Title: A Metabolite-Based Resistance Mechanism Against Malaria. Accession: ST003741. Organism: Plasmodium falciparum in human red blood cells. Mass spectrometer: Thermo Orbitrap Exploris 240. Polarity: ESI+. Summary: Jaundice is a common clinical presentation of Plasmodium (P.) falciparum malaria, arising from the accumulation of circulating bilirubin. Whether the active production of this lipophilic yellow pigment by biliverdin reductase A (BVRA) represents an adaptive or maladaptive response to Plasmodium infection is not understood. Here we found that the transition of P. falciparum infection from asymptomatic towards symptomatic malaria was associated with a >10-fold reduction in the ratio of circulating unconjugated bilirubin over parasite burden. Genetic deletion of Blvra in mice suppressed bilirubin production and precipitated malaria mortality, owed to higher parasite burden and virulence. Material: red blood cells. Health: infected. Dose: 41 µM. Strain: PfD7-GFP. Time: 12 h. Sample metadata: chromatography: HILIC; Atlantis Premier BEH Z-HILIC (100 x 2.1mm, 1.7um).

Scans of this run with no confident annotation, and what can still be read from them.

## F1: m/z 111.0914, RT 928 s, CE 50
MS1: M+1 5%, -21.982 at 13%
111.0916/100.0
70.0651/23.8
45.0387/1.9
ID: The ion is C6H11N2+. This scan alone may not settle the call.
Peak assignments: 70.0651 = C4H8N+ loss of C2H3N; 111.0916 = C6H11N2+ precursor

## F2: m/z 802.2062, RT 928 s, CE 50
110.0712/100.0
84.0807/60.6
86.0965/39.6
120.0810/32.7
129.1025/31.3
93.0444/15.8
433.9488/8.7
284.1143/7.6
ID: Small ions: 129.1025 C6H13N2O+, 120.0810 C8H10N+, 110.0712 C5H8N3+, 93.0444 C5H5N2+, 86.0965 C5H12N+, 84.0807 C5H10N+. Commonly read as 120.0810 (phenylalanine immonium), 110.0712 (histidine immonium), 86.0965 (leucine or isoleucine immonium), though other structures fit. The spectrum may be mixed.

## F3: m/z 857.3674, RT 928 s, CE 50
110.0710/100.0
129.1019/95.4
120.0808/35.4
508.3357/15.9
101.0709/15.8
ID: Small ions: 129.1019 C6H13N2O+, 120.0808 C8H10N+, 110.0710 C5H8N3+, 101.0709 C4H9N2O+. Commonly read as 120.0808 (phenylalanine immonium), 110.0710 (histidine immonium), though other structures fit. The spectrum may be mixed.

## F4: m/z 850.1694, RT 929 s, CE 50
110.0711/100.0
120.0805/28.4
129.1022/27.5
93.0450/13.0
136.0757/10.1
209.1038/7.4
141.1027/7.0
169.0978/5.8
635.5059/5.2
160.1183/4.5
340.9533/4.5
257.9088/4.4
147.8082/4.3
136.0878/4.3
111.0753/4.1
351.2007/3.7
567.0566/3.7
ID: Small ions: 136.0757 C8H10NO+, 129.1022 C6H13N2O+, 120.0805 C8H10N+, 110.0711 C5H8N3+, 93.0450 C5H5N2+. Commonly read as 120.0805 (phenylalanine immonium), 110.0711 (histidine immonium), though other structures fit. The spectrum may be mixed.

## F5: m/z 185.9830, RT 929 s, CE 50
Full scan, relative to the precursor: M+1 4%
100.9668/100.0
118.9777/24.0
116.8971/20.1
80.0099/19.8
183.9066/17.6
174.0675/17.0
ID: Likely inorganic or metal-containing ion.

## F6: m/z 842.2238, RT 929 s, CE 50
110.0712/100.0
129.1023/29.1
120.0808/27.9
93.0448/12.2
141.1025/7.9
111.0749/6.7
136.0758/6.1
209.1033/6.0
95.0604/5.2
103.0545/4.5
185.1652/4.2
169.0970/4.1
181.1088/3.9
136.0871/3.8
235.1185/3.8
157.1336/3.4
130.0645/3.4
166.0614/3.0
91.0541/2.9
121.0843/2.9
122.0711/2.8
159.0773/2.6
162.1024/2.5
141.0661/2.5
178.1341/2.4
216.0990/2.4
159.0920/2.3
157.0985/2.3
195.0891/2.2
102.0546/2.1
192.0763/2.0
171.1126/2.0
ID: Small ions: 141.1025 C7H13N2O+, 136.0758 C8H10NO+, 129.1023 C6H13N2O+, 120.0808 C8H10N+, 110.0712 C5H8N3+, 95.0604 C5H7N2+, 93.0448 C5H5N2+. Commonly read as 120.0808 (phenylalanine immonium), 110.0712 (histidine immonium), though other structures fit. The spectrum may be mixed.

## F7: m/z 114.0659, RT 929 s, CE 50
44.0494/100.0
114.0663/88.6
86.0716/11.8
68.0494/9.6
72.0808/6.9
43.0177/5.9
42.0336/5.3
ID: [M+H]+ of C4H7N3O, probably Creatinine, CN1CC(=O)NC1=N.
Ranked candidates for C4H7N3O [M+H]+: 0.86 Creatinine, CN1CC(=O)NC1=N; 0.14 something else
Peak assignments: 42.0336 = C2H4N+ loss of C2H4N2O; 43.0177 = C2H3O+ loss of C2H5N3; 44.0494 = C2H6N+ loss of C2H2N2O; 86.0716 = C3H8N3+ loss of CO; 114.0663 = C4H8N3O+ precursor

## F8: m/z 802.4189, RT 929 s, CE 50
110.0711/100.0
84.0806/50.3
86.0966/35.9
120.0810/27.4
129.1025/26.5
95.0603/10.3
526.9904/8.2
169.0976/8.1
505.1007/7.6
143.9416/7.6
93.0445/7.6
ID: Small ions: 129.1025 C6H13N2O+, 120.0810 C8H10N+, 110.0711 C5H8N3+, 95.0603 C5H7N2+, 93.0445 C5H5N2+, 86.0966 C5H12N+, 84.0806 C5H10N+. Commonly read as 120.0810 (phenylalanine immonium), 110.0711 (histidine immonium), 86.0966 (leucine or isoleucine immonium), though other structures fit. The spectrum may be mixed.

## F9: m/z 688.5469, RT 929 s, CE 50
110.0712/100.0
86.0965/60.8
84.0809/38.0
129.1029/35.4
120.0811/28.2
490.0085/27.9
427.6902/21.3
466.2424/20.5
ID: Small ions: 120.0811 C8H10N+, 110.0712 C5H8N3+, 86.0965 C5H12N+, 84.0809 C5H10N+. Commonly read as 120.0811 (phenylalanine immonium), 110.0712 (histidine immonium), 86.0965 (leucine or isoleucine immonium), though other structures fit. The spectrum may be mixed.

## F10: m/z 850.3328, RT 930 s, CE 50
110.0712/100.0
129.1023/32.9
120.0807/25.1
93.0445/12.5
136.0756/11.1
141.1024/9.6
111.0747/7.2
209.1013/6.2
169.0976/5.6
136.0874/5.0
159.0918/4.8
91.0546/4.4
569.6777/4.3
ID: Small ions: 141.1024 C7H13N2O+, 136.0756 C8H10NO+, 129.1023 C6H13N2O+, 120.0807 C8H10N+, 110.0712 C5H8N3+, 93.0445 C5H5N2+. Commonly read as 120.0807 (phenylalanine immonium), 110.0712 (histidine immonium), though other structures fit. The spectrum may be mixed.

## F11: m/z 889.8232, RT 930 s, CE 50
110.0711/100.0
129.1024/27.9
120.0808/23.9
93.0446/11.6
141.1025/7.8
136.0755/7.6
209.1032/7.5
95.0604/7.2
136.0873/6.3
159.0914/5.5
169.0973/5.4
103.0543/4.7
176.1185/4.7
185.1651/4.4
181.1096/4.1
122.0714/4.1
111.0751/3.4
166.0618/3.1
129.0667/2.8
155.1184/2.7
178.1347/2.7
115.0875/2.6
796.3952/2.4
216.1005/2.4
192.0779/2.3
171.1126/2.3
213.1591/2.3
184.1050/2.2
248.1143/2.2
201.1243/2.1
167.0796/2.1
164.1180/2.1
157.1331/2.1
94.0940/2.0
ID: Small ions: 169.0973 C8H13N2O2+, 159.0914 C10H11N2+, 141.1025 C7H13N2O+, 136.0755 C8H10NO+, 129.1024 C6H13N2O+, 120.0808 C8H10N+, 110.0711 C5H8N3+, 95.0604 C5H7N2+, 93.0446 C5H5N2+. Commonly read as 120.0808 (phenylalanine immonium), 110.0711 (histidine immonium), though other structures fit. The spectrum may be mixed.

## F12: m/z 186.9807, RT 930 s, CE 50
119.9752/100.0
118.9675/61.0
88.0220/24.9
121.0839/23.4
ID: Likely inorganic or metal-containing ion.

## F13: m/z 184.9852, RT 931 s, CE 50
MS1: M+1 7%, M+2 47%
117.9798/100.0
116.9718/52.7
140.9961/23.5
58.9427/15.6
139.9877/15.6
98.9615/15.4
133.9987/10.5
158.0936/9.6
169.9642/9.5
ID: Likely inorganic or metal-containing ion.

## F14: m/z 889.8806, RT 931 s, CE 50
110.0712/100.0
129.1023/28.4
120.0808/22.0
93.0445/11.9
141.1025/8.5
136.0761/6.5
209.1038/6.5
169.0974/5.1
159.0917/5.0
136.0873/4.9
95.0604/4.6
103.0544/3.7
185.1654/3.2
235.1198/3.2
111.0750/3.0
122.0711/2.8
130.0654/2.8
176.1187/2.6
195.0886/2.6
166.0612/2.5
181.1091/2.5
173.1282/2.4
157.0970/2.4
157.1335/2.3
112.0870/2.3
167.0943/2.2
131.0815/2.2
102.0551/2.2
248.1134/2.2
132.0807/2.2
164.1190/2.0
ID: Small ions: 169.0974 C8H13N2O2+, 159.0917 C10H11N2+, 141.1025 C7H13N2O+, 129.1023 C6H13N2O+, 120.0808 C8H10N+, 110.0712 C5H8N3+, 93.0445 C5H5N2+. Commonly read as 120.0808 (phenylalanine immonium), 110.0712 (histidine immonium), though other structures fit. The spectrum may be mixed.

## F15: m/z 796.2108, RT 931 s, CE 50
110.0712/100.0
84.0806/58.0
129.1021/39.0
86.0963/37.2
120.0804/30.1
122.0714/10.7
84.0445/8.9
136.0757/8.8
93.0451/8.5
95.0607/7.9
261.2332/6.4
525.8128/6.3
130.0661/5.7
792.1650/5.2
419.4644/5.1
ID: Small ions: 136.0757 C8H10NO+, 129.1021 C6H13N2O+, 122.0714 C6H8N3+, 120.0804 C8H10N+, 110.0712 C5H8N3+, 95.0607 C5H7N2+, 93.0451 C5H5N2+, 86.0963 C5H12N+, 84.0806 C5H10N+, 84.0445 C4H6NO+. Commonly read as 120.0804 (phenylalanine immonium), 110.0712 (histidine immonium), 86.0963 (leucine or isoleucine immonium), though other structures fit. The spectrum may be mixed.

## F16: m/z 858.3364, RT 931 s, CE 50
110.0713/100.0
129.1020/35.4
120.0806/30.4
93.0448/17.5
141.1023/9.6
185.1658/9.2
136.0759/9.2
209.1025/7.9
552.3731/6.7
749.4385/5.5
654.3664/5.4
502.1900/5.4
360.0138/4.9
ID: Small ions: 141.1023 C7H13N2O+, 136.0759 C8H10NO+, 129.1020 C6H13N2O+, 120.0806 C8H10N+, 110.0713 C5H8N3+, 93.0448 C5H5N2+. Commonly read as 120.0806 (phenylalanine immonium), 110.0713 (histidine immonium), though other structures fit. The spectrum may be mixed.
